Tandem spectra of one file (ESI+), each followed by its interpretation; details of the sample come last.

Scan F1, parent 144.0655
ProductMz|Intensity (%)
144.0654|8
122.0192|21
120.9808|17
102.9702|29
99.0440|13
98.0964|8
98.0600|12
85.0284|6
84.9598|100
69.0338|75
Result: The ion is C6H10NO3+. Some main peaks are unassigned, so the spectrum may be mixed. Observed at 0.5 min.

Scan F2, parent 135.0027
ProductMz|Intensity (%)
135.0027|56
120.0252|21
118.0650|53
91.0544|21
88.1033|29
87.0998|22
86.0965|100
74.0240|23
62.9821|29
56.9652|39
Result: Not annotated. Observed at 0.5 min.

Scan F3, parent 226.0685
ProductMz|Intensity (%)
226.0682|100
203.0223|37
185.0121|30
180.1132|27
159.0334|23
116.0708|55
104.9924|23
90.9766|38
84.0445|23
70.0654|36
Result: Ion formula probably C8H13NNaO5+. Another ion of the same compound would help confirm this. Observed at 0.5 min.

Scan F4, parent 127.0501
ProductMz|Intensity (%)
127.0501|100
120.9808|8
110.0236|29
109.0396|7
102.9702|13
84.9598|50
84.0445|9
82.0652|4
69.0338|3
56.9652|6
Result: The ion is C5H7N2O2+. This scan alone may not settle the call. Observed at 0.5 min.

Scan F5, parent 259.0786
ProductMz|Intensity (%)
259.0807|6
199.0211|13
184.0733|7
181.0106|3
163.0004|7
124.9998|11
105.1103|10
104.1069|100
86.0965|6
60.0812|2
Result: Not annotated. Observed at 0.5 min.

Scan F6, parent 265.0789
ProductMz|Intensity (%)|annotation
265.0789|100|precursor
238.0157|8|
177.0070|8|
176.0158|15|
162.9915|10|
158.9966|10|
149.0322|89|C5H6N2NaO2+
139.0366|7|C5H8NaO3+
120.0808|12|C8H10N+
98.9754|9|
Result: Likely Thymidine, Cc1cn(C2CC(O)C(CO)O2)c(=O)[nH]c1=O (C10H14N2O5, [M+Na]+). Observed at 0.5 min.
Possible structures for C10H14N2O5 [M+Na]+ (probability): 0.81 Thymidine, Cc1cn(C2CC(O)C(CO)O2)c(=O)[nH]c1=O; 0.19 not listed

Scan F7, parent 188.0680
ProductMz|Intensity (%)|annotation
188.0682|36|precursor
179.0226|15|
142.0862|13|
119.0016|21|
113.0596|19|C6H9O2+ (loss of C3H2NNa)
100.9910|22|
84.9597|25|
76.0396|29|C2H6NO2+
71.0494|100|C4H7O+
56.9652|22|
Result: Likely Phenylalanine, NC(Cc1ccccc1)C(=O)O (C9H11NO2, [M+Na]+). Another ion of the same compound would help confirm this. Observed at 0.5 min.

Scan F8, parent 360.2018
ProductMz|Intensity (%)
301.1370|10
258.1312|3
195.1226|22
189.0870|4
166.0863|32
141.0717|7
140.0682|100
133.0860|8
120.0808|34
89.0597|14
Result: Low-mass fragments fit 133.0860 C6H13O3+, 120.0808 C8H10N+, 89.0597 C4H9O2+. Often a marker: 120.0808 (phenylalanine immonium); isomers are possible. Observed at 0.5 min.
